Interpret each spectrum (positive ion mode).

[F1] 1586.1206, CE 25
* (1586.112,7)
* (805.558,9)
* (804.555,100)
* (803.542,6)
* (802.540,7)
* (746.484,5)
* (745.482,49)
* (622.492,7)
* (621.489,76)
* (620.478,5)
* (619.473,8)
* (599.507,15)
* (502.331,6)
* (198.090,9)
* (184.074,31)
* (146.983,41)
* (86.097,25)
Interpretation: Tentative composition C88H160N2NaO16P2+. Another ion of the same compound would help confirm this. Much of the strong signal is not assigned to this ion. Observed at 504 s.

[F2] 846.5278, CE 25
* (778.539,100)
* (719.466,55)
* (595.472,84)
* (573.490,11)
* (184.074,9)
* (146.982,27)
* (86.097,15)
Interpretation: Tentative composition C45H78NNaO10P+. Another ion of the same compound would help confirm this. Confidence 0.59. Observed at 515 s.
Assigned peaks: 86.097 C5H12N+; 146.982 C2H5NaO4P+; 573.490 C35H66NaO4+

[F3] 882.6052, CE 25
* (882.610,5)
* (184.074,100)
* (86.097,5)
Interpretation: Probably PC 44:10, C52H84NO8P, as [M+H]+. Confidence 0.89. Observed at 512 s.
Assigned peaks: 86.097 C5H12N+; 184.074 C5H15NO4P+; 882.610 precursor

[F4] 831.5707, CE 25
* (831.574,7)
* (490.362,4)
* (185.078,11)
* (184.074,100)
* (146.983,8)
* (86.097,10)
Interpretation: Tentative composition C47H80N2O8P+. Another ion of the same compound would help confirm this. Confidence 0.85. Observed at 501 s.
Assigned peaks: 86.097 C5H12N+; 184.074 C5H15NO4P+; 831.574 precursor

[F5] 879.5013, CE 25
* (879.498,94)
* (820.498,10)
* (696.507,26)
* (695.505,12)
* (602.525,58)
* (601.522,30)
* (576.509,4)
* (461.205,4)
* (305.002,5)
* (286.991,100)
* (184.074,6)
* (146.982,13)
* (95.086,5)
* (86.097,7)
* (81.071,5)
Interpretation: By mass alone: 95.086 C7H11+, 86.097 C5H12N+. No confident formula. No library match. Observed at 487 s.

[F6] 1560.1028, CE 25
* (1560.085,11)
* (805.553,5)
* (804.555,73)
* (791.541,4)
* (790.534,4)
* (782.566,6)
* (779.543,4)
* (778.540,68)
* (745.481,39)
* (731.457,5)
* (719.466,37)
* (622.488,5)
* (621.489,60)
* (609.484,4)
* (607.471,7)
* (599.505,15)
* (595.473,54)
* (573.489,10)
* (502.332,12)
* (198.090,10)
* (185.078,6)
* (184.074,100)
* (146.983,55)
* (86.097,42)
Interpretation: Tentative composition C88H157N2O16P2+. Another ion of the same compound would help confirm this. Much of the strong signal is not assigned to this ion. Observed at 506 s.

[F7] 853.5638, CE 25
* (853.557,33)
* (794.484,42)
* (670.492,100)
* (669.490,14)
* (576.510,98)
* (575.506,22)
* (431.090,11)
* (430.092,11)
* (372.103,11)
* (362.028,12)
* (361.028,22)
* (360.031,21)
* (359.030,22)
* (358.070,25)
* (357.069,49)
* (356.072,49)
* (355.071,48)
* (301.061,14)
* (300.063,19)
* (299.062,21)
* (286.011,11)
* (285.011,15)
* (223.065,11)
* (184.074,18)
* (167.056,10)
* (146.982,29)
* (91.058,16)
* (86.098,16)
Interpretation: Tentative composition C43H83NO13P+. The selected precursor is its M+1 isotope peak. Observed at 489 s.

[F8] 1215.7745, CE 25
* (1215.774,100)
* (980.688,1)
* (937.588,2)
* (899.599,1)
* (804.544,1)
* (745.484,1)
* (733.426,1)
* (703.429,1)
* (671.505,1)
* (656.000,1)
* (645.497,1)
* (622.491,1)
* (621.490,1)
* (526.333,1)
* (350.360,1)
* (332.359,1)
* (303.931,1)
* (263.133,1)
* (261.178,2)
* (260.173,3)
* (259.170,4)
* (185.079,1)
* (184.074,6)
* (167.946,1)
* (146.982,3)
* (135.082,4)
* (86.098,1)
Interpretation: By mass alone: 135.082 C9H11O+, 86.098 C5H12N+. No confident formula. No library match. Observed at 511 s.

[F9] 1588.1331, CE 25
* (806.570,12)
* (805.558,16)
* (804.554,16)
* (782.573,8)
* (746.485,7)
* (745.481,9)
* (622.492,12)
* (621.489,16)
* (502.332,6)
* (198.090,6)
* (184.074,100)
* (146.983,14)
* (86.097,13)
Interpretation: Tentative composition C90H161N2O16P2+. Observed at 503 s.
Assigned peaks: 86.097 C5H12N+; 184.074 C5H15NO4P+; 198.090 C6H17NO4P+

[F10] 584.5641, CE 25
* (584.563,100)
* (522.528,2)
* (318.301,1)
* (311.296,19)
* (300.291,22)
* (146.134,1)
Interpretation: Tentative composition C36H74NO4+. This scan alone may not settle the call. Observed at 536 s.

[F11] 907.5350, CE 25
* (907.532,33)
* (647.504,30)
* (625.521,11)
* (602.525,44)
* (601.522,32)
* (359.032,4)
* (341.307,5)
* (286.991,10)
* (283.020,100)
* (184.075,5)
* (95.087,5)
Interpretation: Tentative composition C47H81NaO13P+. Confidence 0.67. Observed at 501 s.
Assigned peaks: 95.087 C7H11+; 341.307 C21H41O3+; 647.504 C34H73NaO7P+; 907.532 precursor

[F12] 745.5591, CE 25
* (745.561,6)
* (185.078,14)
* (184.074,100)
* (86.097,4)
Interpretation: Tentative composition C41H79NO8P+. Observed at 528 s.

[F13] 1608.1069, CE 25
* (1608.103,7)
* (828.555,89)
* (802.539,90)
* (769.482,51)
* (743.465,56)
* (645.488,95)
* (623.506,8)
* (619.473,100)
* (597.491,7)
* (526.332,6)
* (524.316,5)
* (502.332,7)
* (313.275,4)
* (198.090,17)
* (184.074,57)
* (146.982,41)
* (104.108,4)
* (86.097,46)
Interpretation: Tentative composition C92H157N2O16P2+. Another ion of the same compound would help confirm this. Much of the strong signal is not assigned to this ion. Observed at 495 s.

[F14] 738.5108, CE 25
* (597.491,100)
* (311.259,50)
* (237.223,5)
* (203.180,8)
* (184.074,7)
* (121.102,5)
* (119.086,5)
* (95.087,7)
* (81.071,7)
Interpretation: Ion formula C41H73NO8P+; adduct and structure open. Observed at 502 s.

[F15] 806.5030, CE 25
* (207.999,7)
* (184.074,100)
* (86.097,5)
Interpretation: A weak lead: PS 38:7, C44H72NO10P, [M+H]+. Confidence 0.62. The spectrum may be mixed. Observed at 486 s.
Assigned peaks: 86.097 C5H12N+; 184.074 C5H15NO4P+

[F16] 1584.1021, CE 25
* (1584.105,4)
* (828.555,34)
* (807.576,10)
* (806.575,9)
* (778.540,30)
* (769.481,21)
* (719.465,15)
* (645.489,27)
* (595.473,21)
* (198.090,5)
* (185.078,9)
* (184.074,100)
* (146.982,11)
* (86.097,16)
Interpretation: Tentative composition C90H157N2O16P2+. Another ion of the same compound would help confirm this. Much of the strong signal is not assigned to this ion. Observed at 520 s.

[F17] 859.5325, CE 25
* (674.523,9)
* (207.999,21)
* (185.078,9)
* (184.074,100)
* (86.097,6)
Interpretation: Ion formula C46H78NNaO10P+; adduct and structure open. Class: Glycerophospholipids. The selected precursor is its M+1 isotope peak. Confidence 0.92. The spectrum may be mixed. Observed at 536 s.

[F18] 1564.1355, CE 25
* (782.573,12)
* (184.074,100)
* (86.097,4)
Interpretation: Probably PC 36:4, C44H80NO8P, as [2M+H]+. Another ion of the same compound would help confirm this. Confidence 0.87. Observed at 503 s.
Assigned peaks: 86.097 C5H12N+; 184.074 C5H15NO4P+

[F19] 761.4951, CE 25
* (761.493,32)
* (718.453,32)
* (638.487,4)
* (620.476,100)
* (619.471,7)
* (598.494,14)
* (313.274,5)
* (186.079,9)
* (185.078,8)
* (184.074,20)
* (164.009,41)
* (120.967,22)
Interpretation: Ion formula C41H72NNaO8P+; adduct and structure open. Class: Glycerophospholipids. The selected precursor is its M+1 isotope peak. Confidence 0.97. Observed at 515 s.

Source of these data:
MS platform: Thermo Q Exactive Plus Orbitrap
Method: positive mode, reversed phase C18
Run type: pooled QC
Sample: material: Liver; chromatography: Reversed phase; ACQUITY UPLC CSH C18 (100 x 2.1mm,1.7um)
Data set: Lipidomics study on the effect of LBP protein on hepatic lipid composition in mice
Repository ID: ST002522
